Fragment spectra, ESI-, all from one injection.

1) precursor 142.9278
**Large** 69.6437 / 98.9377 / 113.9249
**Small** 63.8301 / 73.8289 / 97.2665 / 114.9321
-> Likely inorganic or metal-containing ion. This scan alone may not settle the call. RT 40.7 min. Collision energy 21.5.

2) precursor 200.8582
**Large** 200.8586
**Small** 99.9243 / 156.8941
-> Likely inorganic or metal-containing ion. This scan alone may not settle the call. RT 40.8 min. Collision energy 21.5.

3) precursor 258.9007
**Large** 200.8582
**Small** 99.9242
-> Likely inorganic or metal-containing ion. This scan alone may not settle the call. RT 40.7 min. Collision energy 21.5.

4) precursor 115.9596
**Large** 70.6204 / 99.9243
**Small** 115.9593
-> Likely inorganic or metal-containing ion. This scan alone may not settle the call. The spectrum may be mixed. RT 40.7 min. Collision energy 21.5.

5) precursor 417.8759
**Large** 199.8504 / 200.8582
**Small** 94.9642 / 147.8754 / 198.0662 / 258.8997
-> Likely inorganic or metal-containing ion. RT 40.7 min. Collision energy 21.5.

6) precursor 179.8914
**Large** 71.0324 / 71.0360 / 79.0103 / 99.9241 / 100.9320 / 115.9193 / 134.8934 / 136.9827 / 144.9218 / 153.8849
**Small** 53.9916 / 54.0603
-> Likely inorganic or metal-containing ion. RT 40.6 min. Collision energy 21.5.

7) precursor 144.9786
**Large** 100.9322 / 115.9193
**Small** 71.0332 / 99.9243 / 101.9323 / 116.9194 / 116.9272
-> Likely inorganic or metal-containing ion. The spectrum may be mixed. RT 40.7 min. Collision energy 21.5.

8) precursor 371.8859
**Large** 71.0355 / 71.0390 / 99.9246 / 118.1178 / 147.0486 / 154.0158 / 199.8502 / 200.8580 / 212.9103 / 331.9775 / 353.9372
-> Likely inorganic or metal-containing ion. This scan alone may not settle the call. RT 40.7 min. Collision energy 21.5.

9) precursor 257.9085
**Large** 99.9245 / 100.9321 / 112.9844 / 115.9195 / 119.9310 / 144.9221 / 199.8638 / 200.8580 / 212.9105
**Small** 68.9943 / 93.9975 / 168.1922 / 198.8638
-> Likely inorganic or metal-containing ion. RT 40.8 min. Collision energy 21.5.

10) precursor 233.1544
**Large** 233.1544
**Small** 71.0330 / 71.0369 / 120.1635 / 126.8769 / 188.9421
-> Tentative composition C15H21O2-. This scan alone may not settle the call. RT 40.6 min. Collision energy 21.5.

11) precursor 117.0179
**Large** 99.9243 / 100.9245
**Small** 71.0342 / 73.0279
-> Likely inorganic or metal-containing ion. The spectrum may be mixed. RT 40.6 min. Collision energy 21.5.

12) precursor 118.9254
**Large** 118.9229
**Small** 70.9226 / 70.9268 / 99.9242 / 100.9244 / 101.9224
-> Likely inorganic or metal-containing ion. RT 40.6 min. Collision energy 21.5.

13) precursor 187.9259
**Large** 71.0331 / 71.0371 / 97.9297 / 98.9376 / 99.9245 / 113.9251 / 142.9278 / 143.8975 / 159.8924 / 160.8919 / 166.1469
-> Likely inorganic or metal-containing ion. RT 40.7 min. Collision energy 21.5.

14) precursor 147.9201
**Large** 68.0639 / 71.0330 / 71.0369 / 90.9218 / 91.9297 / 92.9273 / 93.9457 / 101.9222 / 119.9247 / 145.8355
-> Likely inorganic or metal-containing ion. RT 40.6 min. Collision energy 21.5.

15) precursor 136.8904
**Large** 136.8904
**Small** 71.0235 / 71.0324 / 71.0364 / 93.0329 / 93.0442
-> Likely inorganic or metal-containing ion. This scan alone may not settle the call. RT 40.8 min. Collision energy 21.5.

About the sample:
Source: Solanum lycopersicum
Acquired on: Thermo Q Exactive Plus Orbitrap
Treatment: control (no waterlogging)
Extract: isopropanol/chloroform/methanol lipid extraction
Material: roots
Strain: Moneymaker
Method: C30 reversed phase, negative mode
Data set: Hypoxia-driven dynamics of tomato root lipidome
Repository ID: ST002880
